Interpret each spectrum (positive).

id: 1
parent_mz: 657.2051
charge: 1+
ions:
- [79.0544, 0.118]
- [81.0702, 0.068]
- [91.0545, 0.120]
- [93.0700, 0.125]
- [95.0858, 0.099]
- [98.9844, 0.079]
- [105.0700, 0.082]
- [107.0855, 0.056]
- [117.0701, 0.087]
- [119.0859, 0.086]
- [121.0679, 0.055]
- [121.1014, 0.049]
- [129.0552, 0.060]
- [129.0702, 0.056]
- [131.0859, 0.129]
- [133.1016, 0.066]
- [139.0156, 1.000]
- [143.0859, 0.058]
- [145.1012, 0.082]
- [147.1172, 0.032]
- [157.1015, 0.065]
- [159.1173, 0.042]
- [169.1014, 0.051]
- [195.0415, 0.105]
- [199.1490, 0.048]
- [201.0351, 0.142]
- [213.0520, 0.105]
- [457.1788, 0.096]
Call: By mass alone: 169.1014 C13H13+, 157.1015 C12H13+, 145.1012 C11H13+, 143.0859 C11H11+, 133.1016 C10H13+, 131.0859 C10H11+, 129.0702 C10H9+, 129.0552 C6H9O3+, 119.0859 C9H11+, 117.0701 C9H9+, 107.0855 C8H11+, 105.0700 C8H9+, 95.0858 C7H11+, 93.0700 C7H9+, 91.0545 C7H7+, 81.0702 C6H9+, 79.0544 C6H7+. Eluted at 8.9 min.

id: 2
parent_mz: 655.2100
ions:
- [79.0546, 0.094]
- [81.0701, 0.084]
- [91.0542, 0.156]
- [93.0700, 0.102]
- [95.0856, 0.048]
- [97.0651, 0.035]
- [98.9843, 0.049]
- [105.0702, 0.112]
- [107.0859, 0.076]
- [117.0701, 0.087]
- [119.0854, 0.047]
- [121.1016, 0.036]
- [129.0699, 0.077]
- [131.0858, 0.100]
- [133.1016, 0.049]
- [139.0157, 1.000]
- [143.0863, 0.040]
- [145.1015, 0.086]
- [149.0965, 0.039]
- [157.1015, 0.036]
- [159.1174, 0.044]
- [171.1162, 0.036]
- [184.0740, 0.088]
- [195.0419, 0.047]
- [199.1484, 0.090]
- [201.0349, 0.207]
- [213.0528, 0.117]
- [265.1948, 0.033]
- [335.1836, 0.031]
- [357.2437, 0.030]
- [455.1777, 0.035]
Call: By mass alone: 145.1015 C11H13+, 131.0858 C10H11+, 129.0699 C10H9+, 117.0701 C9H9+, 107.0859 C8H11+, 105.0702 C8H9+, 93.0700 C7H9+, 91.0542 C7H7+, 81.0701 C6H9+, 79.0546 C6H7+. Eluted at 8.9 min.

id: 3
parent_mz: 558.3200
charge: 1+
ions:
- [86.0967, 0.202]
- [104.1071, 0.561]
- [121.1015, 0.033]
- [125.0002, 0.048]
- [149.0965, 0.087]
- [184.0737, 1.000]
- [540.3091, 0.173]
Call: A weak lead: LPC 20:5;O, C28H48NO8P, [M+H]+. Estimated probability 0.66. Eluted at 8.9 min.
Assigned peaks: m/z 540.3091 C28H47NO7P+ (H2O lost); m/z 184.0737 C5H15NO4P+; m/z 149.0965 C10H13O+; m/z 125.0002 C2H6O4P+; m/z 104.1071 C5H14NO+; m/z 86.0967 C5H12N+

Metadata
Source: Pseudo-nitzschia hasleana
MS platform: Q-Exactive
This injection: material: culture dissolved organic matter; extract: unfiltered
Dataset: Pseudonitzschia Metabolomes
MassIVE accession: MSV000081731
